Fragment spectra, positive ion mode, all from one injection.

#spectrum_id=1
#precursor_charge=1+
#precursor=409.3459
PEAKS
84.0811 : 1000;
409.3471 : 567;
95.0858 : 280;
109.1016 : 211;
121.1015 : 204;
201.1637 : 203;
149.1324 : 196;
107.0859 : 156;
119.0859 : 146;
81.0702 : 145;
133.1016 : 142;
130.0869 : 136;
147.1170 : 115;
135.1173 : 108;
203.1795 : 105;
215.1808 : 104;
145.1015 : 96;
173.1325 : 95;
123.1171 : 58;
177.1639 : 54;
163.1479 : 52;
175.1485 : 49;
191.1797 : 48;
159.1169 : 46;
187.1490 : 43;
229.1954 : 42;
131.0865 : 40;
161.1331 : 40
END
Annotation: Fragments with one fitting formula: 173.1325 C13H17+, 163.1479 C12H19+, 149.1324 C11H17+, 147.1170 C11H15+, 145.1015 C11H13+, 135.1173 C10H15+, 133.1016 C10H13+, 130.0869 C6H12NO2+, 123.1171 C9H15+, 121.1015 C9H13+, 119.0859 C9H11+, 109.1016 C8H13+, 107.0859 C8H11+, 95.0858 C7H11+, 84.0811 C5H10N+, 81.0702 C6H9+. Possible markers: 84.0811 (lysine or pipecolate immonium). Observed at 5.9 min.

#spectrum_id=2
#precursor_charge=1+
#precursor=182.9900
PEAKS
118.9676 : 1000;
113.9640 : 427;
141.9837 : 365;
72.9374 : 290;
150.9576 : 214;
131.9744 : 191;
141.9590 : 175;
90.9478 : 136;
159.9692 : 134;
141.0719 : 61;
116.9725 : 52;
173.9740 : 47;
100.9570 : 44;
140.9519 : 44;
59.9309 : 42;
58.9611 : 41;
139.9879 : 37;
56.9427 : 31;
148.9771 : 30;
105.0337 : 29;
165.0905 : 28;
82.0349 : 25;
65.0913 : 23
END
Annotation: Reads as inorganic or metal-containing ion. (p = 0.80). Observed at 5.9 min.

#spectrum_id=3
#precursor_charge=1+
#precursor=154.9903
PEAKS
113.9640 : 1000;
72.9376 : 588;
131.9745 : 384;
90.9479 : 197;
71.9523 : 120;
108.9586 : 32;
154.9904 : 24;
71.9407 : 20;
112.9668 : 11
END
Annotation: Reads as inorganic or metal-containing ion. (p = 0.80). Observed at 6.0 min.

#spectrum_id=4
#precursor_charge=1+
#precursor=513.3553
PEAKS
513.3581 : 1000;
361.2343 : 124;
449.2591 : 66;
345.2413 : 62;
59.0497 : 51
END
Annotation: Best ion formula, uncertain: C30H50NaO5+. (p = 0.90). Observed at 5.8 min.
Possible structures for C30H50O5 [M+Na]+ (probability): CC(CCC(O)C(C)(C)O)C1C(O)CC2(C)C3CC=C4C(CCC(O)C4(C)C)C3(C)C(=O)CC12C, p=12%; other, p=88%
Peak assignments: 513.3581 precursor; 361.2343 C20H34NaO4+; 345.2413 C20H34NaO3+; 59.0497 C3H7O+

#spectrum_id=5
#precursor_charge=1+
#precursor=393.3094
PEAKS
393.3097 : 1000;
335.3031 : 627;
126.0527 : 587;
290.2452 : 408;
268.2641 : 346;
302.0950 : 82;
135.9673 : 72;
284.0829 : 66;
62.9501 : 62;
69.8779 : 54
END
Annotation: [M+Na]+ of C21H42N2O3; probably Myristamidopropyl betaine, CCCCCCCCCCCCCC(=O)NCCC[N+](C)(C)CC(=O)[O-] or a near isomer. Likely class: Carboxylic acids and derivatives. (p = 0.73). Observed at 5.5 min.
Possible structures for C21H42N2O3 [M+Na]+ (probability): Myristamidopropyl betaine, CCCCCCCCCCCCCC(=O)NCCC[N+](C)(C)CC(=O)[O-], p=73%; other, p=27%
Peak assignments: 393.3097 precursor; 335.3031 C19H40N2NaO+ (C2H2O2 lost); 290.2452 C17H33NNaO+; 268.2641 C17H34NO+; 126.0527 C4H9NNaO2+

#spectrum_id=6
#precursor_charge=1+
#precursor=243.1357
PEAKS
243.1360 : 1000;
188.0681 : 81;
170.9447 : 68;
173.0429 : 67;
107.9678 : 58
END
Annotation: The ion is C14H20NaO2+. Another ion of the same compound would help confirm this. Observed at 6.1 min.

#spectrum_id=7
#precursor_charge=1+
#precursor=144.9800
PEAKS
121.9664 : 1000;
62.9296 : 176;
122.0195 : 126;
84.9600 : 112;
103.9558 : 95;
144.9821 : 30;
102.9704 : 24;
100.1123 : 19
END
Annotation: Reads as inorganic or metal-containing ion. (p = 0.80). Observed at 5.6 min.

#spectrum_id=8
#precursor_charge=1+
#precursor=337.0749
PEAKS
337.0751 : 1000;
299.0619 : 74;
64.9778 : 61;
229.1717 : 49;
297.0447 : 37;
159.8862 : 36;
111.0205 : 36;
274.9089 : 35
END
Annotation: Reads as siloxane background ion. A better scan would help confirm this. (p = 0.93). Observed at 5.9 min.

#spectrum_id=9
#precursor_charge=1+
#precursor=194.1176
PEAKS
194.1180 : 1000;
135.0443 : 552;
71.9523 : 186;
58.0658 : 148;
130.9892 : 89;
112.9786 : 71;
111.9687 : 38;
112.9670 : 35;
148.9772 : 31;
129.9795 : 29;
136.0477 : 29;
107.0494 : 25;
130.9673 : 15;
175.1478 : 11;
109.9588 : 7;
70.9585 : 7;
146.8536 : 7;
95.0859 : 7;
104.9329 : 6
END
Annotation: C11H16NO2+; most likely C11H16NO2 as [M]+. No structure assigned. (p = 0.81). Observed at 6.0 min.
Possible structures for C11H16NO2 [M]+ (probability): (4-carboxyphenyl)methyl-trimethylazanium, C[N+](C)(C)Cc1ccc(C(=O)O)cc1, p=48%; (3-carboxyphenyl)methyl-trimethylazanium, C[N+](C)(C)Cc1cccc(C(=O)O)c1, p=3%; other, p=49%
Peak assignments: 194.1180 precursor; 135.0443 C8H7O2+ (C3H9N lost); 107.0494 C7H7O+ (C4H9NO lost); 58.0658 C3H8N+

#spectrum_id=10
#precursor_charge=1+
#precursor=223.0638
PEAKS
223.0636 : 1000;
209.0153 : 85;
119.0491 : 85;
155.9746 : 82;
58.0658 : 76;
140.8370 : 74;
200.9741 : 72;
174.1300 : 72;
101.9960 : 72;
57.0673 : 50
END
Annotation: Reads as inorganic or metal-containing ion. A better scan would help confirm this. (p = 0.78). Observed at 5.9 min.

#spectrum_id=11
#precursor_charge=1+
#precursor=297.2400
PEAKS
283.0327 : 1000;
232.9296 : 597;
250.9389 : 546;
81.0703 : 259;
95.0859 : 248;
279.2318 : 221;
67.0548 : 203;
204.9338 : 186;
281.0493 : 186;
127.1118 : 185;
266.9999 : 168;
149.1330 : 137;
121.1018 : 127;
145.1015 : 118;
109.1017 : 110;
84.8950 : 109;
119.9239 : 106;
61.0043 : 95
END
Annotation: Fragments with one fitting formula: 95.0859 C7H11+, 81.0703 C6H9+, 67.0548 C5H7+. Observed at 5.9 min.

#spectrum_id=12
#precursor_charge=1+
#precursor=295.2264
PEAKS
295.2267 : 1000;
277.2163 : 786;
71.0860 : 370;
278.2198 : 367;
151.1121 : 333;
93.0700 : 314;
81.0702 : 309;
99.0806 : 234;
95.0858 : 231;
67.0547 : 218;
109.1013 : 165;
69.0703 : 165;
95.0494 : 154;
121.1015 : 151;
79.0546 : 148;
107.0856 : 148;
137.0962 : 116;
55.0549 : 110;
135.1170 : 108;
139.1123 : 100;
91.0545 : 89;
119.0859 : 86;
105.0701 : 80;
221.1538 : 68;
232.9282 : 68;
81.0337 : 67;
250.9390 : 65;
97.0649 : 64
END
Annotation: Tentatively the lipid FA 18:3;O (C18H30O3, [M+H]+). (p = 0.59). Observed at 5.9 min.
Peak assignments: 295.2267 precursor; 277.2163 C18H29O2+ (H2O lost); 221.1538 C14H21O2+ (C4H10O lost); 151.1121 C10H15O+; 139.1123 C9H15O+; 137.0962 C9H13O+; 135.1170 C10H15+; 121.1015 C9H13+; 119.0859 C9H11+; 109.1013 C8H13+; 107.0856 C8H11+; 105.0701 C8H9+; 99.0806 C6H11O+; 97.0649 C6H9O+; 95.0858 C7H11+; 95.0494 C6H7O+; 93.0700 C7H9+; 91.0545 C7H7+; 81.0702 C6H9+; 81.0337 C5H5O+; 79.0546 C6H7+; 71.0860 C5H11+; 69.0703 C5H9+; 67.0547 C5H7+; 55.0549 C4H7+

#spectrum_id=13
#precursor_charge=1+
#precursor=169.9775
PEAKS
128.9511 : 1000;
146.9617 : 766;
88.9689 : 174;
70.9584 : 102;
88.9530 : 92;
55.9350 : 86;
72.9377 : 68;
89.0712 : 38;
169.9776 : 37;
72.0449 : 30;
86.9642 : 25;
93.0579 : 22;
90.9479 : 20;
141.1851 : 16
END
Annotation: Reads as inorganic or metal-containing ion. (p = 0.80). Observed at 6.0 min.

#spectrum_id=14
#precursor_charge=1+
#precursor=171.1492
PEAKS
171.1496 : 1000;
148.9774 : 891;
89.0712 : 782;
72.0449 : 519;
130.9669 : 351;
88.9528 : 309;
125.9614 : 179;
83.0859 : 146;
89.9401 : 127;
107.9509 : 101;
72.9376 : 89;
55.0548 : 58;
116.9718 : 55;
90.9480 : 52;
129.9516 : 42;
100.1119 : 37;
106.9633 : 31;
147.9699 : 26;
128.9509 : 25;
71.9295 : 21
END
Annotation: Best ion formula, uncertain: C9H19N2O+. Observed at 6.0 min.

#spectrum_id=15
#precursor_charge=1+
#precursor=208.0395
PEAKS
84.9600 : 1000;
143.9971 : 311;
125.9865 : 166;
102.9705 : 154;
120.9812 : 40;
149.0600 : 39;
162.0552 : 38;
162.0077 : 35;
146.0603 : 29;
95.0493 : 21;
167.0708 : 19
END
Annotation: Reads as inorganic or metal-containing ion. (p = 0.80). Observed at 5.6 min.

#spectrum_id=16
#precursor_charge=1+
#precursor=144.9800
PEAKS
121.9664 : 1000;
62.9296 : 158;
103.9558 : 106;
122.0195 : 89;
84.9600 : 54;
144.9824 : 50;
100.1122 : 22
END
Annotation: Reads as inorganic or metal-containing ion. (p = 0.80). Observed at 6.1 min.

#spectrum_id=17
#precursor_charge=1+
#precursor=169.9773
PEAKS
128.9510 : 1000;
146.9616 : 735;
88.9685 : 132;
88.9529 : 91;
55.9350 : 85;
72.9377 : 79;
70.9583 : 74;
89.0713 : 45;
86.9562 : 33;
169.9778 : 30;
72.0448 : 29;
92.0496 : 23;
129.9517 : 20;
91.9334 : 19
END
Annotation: Reads as inorganic or metal-containing ion. (p = 0.80). Observed at 5.5 min.

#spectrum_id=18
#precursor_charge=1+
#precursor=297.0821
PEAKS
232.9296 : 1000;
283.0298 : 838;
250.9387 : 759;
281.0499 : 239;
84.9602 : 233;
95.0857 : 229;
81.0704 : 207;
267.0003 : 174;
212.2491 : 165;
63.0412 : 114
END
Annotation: Reads as metal adduct ion. A better scan would help confirm this. (p = 0.71). Observed at 5.9 min.

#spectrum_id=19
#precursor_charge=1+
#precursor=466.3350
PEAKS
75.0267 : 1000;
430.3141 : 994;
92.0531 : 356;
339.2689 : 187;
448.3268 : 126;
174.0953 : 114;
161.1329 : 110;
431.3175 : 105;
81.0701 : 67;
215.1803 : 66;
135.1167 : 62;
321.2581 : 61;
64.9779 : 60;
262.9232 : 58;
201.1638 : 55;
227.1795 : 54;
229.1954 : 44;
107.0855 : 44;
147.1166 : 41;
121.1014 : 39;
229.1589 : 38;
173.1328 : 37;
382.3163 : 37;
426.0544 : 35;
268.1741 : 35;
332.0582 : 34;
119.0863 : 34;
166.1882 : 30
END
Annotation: Tentatively CSCCNC(=O)CCC(C)C1CCC2C3CCC4CC(O)CCC4(C)C3CC(O)C12C or a related isomer (C27H47NO3S, [M+H]+). Likely class: Steroids and steroid derivatives. (p = 0.52). Observed at 5.9 min.
Possible structures for C27H47NO3S [M+H]+ (probability): CSCCNC(=O)CCC(C)C1CCC2C3CCC4CC(O)CCC4(C)C3CC(O)C12C, p=30%; CSCCNC(=O)CCC(C)C1CCC2C3C(O)CC4CC(O)CCC4(C)C3CCC12C, p=19%; other, p=51%
Peak assignments: 448.3268 C27H46NO2S+ (H2O lost); 430.3141 C27H44NOS+ (2 H2O lost); 339.2689 C24H35O+; 321.2581 C24H33+; 229.1954 C17H25+; 227.1795 C17H23+; 215.1803 C16H23+; 201.1638 C15H21+; 174.0953 C8H16NOS+; 161.1329 C12H17+; 147.1166 C11H15+; 135.1167 C10H15+; 107.0855 C8H11+; 92.0531 C3H10NS+; 81.0701 C6H9+; 75.0267 C3H7S+

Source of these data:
Species: Rattus norvegicus
Instrument: Q Exactive
Preparation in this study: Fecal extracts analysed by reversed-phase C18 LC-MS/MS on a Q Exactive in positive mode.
Sample: material: feces; treatment: prebiotic diet
Study: ONR Primary - Rat - fecal
Keywords: ONR, Stool, metabolomics, sleep, GNPS
